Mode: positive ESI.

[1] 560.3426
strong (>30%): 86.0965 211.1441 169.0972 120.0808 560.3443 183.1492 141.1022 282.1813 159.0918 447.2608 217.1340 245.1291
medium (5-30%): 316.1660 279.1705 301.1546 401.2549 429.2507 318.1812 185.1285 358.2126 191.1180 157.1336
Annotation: Ion C29H46N5O6+, likely [M+H]+ of C29H45N5O6; structure open. Class: Polypeptides.
Annotated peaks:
  86.0965 C5H12N+
  120.0808 C8H10N+
  141.1022 C7H13N2O+
  157.1336 C8H17N2O+
  159.0918 C10H11N2+
  169.0972 C8H13N2O2+
  183.1492 C10H19N2O+
  185.1285 C9H17N2O2+
  191.1180 C11H15N2O+
  211.1441 C11H19N2O2+
  217.1340 C13H17N2O+
  245.1291 C14H17N2O2+
  279.1705 C15H23N2O3+
  282.1813 C14H24N3O3+
  301.1546 C17H21N2O3+
  316.1660 C17H22N3O3+
  318.1812 C17H24N3O3+
  358.2126 C20H28N3O3+
  401.2549 C22H33N4O3+
  447.2608 C23H35N4O5+
  560.3443 C29H46N5O6+ precursor

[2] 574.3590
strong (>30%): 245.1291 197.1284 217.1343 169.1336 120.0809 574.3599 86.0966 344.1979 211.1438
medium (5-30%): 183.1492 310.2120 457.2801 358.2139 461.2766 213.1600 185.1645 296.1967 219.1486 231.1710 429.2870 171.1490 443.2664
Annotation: Candidate ion formulas, none certain: C30H48N5O6+ 0.09. Fragments with one fitting formula: 171.1490 C9H19N2O+, 169.1336 C9H17N2O+, 120.0809 C8H10N+, 86.0966 C5H12N+.

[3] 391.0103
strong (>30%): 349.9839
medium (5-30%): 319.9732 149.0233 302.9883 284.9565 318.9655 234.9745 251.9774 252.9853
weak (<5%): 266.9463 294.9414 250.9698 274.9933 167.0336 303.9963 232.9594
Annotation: Likely inorganic or metal-containing ion.

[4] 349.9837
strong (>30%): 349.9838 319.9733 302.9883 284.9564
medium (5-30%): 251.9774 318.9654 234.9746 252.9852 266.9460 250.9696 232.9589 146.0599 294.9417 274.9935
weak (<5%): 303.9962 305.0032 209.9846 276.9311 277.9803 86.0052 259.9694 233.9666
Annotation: Likely inorganic or metal-containing ion.

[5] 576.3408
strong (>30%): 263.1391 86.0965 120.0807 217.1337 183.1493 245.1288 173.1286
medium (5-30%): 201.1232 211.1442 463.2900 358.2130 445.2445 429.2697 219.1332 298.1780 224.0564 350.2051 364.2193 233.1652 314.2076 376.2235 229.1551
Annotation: Candidate ion formulas, none certain: C29H46N5O7+ 0.23. Fragments with one fitting formula: 173.1286 C8H17N2O2+, 120.0807 C8H10N+, 86.0965 C5H12N+.

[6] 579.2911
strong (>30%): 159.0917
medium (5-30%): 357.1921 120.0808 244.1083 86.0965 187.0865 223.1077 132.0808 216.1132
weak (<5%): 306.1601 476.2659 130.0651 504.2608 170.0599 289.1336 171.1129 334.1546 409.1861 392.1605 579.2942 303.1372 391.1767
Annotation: Ion C30H39N6O6+, likely [M+H]+ of C30H38N6O6; structure open.
Annotated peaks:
  86.0965 C5H12N+
  120.0808 C8H10N+
  130.0651 C9H8N+
  132.0808 C9H10N+
  159.0917 C10H11N2+
  187.0865 C11H11N2O+
  216.1132 C12H14N3O+
  223.1077 C11H15N2O3+
  244.1083 C13H14N3O2+
  306.1601 C19H20N3O+
  357.1921 C19H25N4O3+
  476.2659 C27H34N5O3+
  504.2608 C28H34N5O4+
  579.2942 C30H39N6O6+ precursor

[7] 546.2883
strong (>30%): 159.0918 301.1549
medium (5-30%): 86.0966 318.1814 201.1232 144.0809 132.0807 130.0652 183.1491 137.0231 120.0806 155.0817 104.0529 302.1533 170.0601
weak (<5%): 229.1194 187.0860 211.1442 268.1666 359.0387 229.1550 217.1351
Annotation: Ion formula probably C22H40N7O9+. This spectrum alone may not be enough to confirm it.
Annotated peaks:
  86.0966 C5H12N+
  120.0806 C8H10N+
  130.0652 C9H8N+
  132.0807 C9H10N+
  137.0231 C7H5O3+
  144.0809 C10H10N+
  155.0817 C7H11N2O2+
  159.0918 C10H11N2+
  170.0601 C11H8NO+
  183.1491 C10H19N2O+
  187.0860 C11H11N2O+
  201.1232 C9H17N2O3+
  211.1442 C11H19N2O2+
  229.1194 C11H13N6+
  318.1814 C17H24N3O3+

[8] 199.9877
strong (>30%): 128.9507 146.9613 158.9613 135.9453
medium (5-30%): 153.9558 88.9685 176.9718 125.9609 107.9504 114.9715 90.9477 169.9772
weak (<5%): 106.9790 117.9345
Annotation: Likely inorganic or metal-containing ion.

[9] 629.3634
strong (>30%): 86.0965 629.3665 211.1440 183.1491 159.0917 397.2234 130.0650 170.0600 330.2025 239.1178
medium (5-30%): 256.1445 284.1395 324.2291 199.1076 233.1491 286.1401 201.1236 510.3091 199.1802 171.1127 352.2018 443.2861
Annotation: Candidate ion formulas, none certain: C31H53N2O11+ 0.29; C30H50N6NaO7+ 0.20. Fragments with one fitting formula: 171.1127 C8H15N2O2+, 159.0917 C10H11N2+, 130.0650 C9H8N+, 86.0965 C5H12N+.

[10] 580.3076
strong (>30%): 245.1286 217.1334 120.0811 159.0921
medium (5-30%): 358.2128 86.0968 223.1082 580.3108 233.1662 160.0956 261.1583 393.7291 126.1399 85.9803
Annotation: Fragments with one fitting formula: 159.0921 C10H11N2+, 120.0811 C8H10N+, 86.0968 C5H12N+.

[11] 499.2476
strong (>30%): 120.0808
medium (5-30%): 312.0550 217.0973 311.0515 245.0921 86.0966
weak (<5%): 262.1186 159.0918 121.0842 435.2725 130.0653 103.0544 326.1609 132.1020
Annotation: Fragments with one fitting formula: 120.0808 C8H10N+, 86.0966 C5H12N+.

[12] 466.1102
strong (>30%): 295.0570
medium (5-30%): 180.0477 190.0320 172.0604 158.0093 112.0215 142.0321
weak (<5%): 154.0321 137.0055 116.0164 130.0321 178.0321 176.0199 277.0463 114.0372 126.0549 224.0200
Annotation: Candidate ion formulas, none certain: C20H24N3O6S2+ 0.55. The first would be C20H23N3O6S2 as [M+H]+. Assuming C20H24N3O6S2+: main product ions: 295.0570 C13H15N2O2S2+, 190.0320 C10H8NOS+, 180.0477 C9H10NOS+, 172.0604 C7H10NO4+, 154.0321 C7H8NOS+, 142.0321 C6H8NOS+, 137.0055 C7H5OS+, 116.0164 C4H6NOS+, 112.0215 C5H6NS+.

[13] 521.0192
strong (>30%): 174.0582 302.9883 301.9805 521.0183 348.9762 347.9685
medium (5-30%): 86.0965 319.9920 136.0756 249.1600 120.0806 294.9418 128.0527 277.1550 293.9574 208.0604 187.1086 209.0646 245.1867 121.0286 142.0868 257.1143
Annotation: Candidate ion formulas, none certain: C13H17N2O18S+ 0.33. Fragments with one fitting formula: 142.0868 C7H12NO2+, 136.0756 C8H10NO+, 120.0806 C8H10N+, 86.0965 C5H12N+.

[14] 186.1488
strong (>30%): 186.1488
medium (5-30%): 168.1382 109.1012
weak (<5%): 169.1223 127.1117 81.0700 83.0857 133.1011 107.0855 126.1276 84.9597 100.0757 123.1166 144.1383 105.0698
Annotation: [M+H]+ of C10H19NO2, probably Atagabalin, CC1CC(CN)(CC(=O)O)CC1C.
Possible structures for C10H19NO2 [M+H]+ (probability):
  Atagabalin, CC1CC(CN)(CC(=O)O)CC1C, p=0.74
  other, p=0.26
Annotated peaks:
  81.0700 C6H9+
  83.0857 C6H11+
  100.0757 C5H10NO+
  105.0698 C8H9+
  107.0855 C8H11+
  109.1012 C8H13+
  123.1166 C9H15+
  126.1276 C8H16N+
  127.1117 C8H15O+
  133.1011 C10H13+
  144.1383 C8H18NO+
  168.1382 C10H18NO+
  169.1223 C10H17O2+
  186.1488 C10H20NO2+ precursor

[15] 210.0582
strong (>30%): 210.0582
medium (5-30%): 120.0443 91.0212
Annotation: Tentatively Aerugine, OCC1CSC(c2ccccc2O)=N1 (C10H11NO2S, [M+H]+).
Possible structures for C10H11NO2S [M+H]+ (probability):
  Aerugine, OCC1CSC(c2ccccc2O)=N1, p=0.61
  other, p=0.39
Annotated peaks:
  91.0212 C3H7OS+
  120.0443 C7H6NO+
  210.0582 C10H12NO2S+ precursor
